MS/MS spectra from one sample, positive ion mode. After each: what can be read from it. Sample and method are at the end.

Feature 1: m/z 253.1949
56.9319=2.89
64.9727=2.67
81.0698=2.91 [C6H9+]
120.1600=3.17
140.0302=3.05
171.1160=4.20 [C13H15+]
179.9938=2.98
197.1326=16.03 [C15H17+]
202.1698=3.37
253.1951=100.00 [C19H25+ precursor]
Ion formula C19H25+; adduct and structure open. A better scan would help confirm this. Retention 254 s.

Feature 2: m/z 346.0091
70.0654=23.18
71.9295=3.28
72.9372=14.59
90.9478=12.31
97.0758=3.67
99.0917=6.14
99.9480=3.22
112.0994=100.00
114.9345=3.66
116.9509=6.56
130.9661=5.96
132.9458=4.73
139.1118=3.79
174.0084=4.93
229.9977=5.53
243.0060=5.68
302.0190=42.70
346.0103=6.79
Reads as iron adduct ion (FeC10H14N2O8+). Retention 245 s.

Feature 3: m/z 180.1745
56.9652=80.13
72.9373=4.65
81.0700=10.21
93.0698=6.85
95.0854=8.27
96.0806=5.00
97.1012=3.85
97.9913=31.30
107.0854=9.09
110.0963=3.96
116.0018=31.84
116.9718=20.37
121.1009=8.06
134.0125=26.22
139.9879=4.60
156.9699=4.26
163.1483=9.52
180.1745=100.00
Ion formula C12H22N+; adduct and structure open. May be an in-source fragment. Some main peaks are unassigned, so the spectrum may be mixed. Retention 259 s.

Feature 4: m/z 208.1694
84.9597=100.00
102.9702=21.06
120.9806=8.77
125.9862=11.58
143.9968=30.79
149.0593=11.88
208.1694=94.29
Ion formula probably C13H22NO+. A better scan would help confirm this. Some main peaks are unassigned, so the spectrum may be mixed. Retention 250 s.

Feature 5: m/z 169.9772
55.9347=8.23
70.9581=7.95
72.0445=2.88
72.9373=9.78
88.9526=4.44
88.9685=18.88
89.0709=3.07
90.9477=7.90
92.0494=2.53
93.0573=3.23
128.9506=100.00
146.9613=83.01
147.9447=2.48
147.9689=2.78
Reads as inorganic or metal-containing ion. Retention 252 s.

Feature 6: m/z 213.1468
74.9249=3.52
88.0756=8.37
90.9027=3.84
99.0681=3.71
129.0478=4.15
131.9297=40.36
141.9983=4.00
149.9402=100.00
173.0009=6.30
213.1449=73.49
Reads as inorganic or metal-containing ion. Retention 242 s.

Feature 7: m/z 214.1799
55.0545=2.27
58.0655=14.34 [C3H8N+]
69.0701=14.09 [C5H9+]
83.0856=7.29 [C6H11+]
84.9595=3.59
90.9031=4.09
98.0963=7.44 [C6H12N+]
112.1119=3.59
131.9295=20.58
149.9403=58.06
156.1742=3.01
167.9506=2.87
168.1744=100.00 [C11H22N+]
169.1778=3.57
173.0007=2.87
176.9379=4.03
194.9497=2.36
214.1800=54.83 [C12H24NO2+ precursor]
Ion formula probably C12H24NO2+. This spectrum alone may not be enough to confirm it. Retention 247 s.
Structure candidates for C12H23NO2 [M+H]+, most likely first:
  C=CCCCCCCCCC(N)C(=O)O (in silico) 9%
  6-hexylpiperidine-2-carboxylic acid, CCCCCCC1CCCC(C(=O)O)N1 6%
  5-heptylpyrrolidine-2-carboxylic acid, CCCCCCCC1CCC(C(=O)O)N1 4%
  other 81%

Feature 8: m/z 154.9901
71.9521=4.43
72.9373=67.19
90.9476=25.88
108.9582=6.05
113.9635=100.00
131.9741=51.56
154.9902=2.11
Reads as inorganic or metal-containing ion. Retention 246 s.

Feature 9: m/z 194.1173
58.0656=18.32 [C3H8N+]
70.9420=2.13
71.9522=13.93
107.0491=3.42 [C7H7O+]
111.9683=6.91
112.9782=4.62
129.9791=4.70
130.9888=7.51
135.0440=69.43 [C8H7O2+]
136.0474=2.36
194.1174=100.00 [C11H16NO2+ precursor]
Ion C11H16NO2+, likely [M]+ of C11H16NO2; structure open. Retention 251 s.
Structure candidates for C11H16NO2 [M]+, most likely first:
  (4-carboxyphenyl)methyl-trimethylazanium, C[N+](C)(C)Cc1ccc(C(=O)O)cc1 48%
  (3-carboxyphenyl)methyl-trimethylazanium, C[N+](C)(C)Cc1cccc(C(=O)O)c1 3%
  other 49%

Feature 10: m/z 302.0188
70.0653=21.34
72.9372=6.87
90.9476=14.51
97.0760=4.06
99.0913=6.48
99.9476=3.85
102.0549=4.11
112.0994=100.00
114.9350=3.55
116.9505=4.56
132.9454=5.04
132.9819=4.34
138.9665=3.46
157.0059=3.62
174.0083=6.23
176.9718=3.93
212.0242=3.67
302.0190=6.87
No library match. No confident formula. Low-mass fragments fit 99.0913 C5H11N2+, 70.0653 C4H8N+. Possible markers: 70.0653 (proline immonium). Retention 247 s.

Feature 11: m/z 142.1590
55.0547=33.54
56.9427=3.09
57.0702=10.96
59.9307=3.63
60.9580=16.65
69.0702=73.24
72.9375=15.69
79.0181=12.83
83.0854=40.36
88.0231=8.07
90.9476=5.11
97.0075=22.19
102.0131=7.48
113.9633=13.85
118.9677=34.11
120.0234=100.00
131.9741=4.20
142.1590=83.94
Ion formula C9H20N+; adduct and structure open. Retention 250 s.

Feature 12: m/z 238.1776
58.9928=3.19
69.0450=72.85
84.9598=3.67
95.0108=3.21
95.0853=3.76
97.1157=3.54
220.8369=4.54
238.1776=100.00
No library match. No confident formula. Retention 241 s.

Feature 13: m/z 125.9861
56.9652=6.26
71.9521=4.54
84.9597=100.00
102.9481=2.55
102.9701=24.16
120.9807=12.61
Reads as calcium adduct ion (CaC3H4NO2+). Retention 243 s.

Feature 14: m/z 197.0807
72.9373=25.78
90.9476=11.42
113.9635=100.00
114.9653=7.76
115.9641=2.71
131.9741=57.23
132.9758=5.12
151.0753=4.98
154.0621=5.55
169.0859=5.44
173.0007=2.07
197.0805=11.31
Ion C10H13O4+, likely [M+H]+ of C10H12O4; structure open. Some main peaks are unassigned, so the spectrum may be mixed. Retention 243 s.

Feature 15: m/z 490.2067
59.9071=3.35
69.0699=6.78 [C5H9+]
84.0808=4.74 [C5H10N+]
86.0963=42.43 [C5H12N+]
103.9941=5.47
106.1080=4.88
112.0757=59.86 [C6H10NO+]
131.0051=4.57
169.0646=30.03 [C12H9O+]
197.0598=17.16 [C13H9O2+]
229.0857=100.00 [C14H13O3+]
230.0895=10.23
314.1741=59.57 [C19H24NO3+]
346.0775=4.68
441.9986=5.21
Ion C25H32NO9+, likely [M+H]+ of C25H31NO9; structure open. Likely class: Organooxygen compounds. Retention 246 s.
Structure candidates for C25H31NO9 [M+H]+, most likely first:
  COc1cc(C=CC=CC=CC(=O)N2CCCCC2)ccc1OC1OC(C(=O)O)C(O)C(O)C1O (in silico) 15%
  other 85%

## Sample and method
Organism or sample type: Homo sapiens
Mass spectrometer: Q Exactive
Run details: clinical group: sleep deprivation; method: C18 positive mode Q Exactive; material: blood plasma; extract: methanol-water (4:1); sampling clock time: 17:20; time: Visit2
Study: ONR Primary - Human-Plasma
Tags: GNPS, metabolomics, sleep, humans
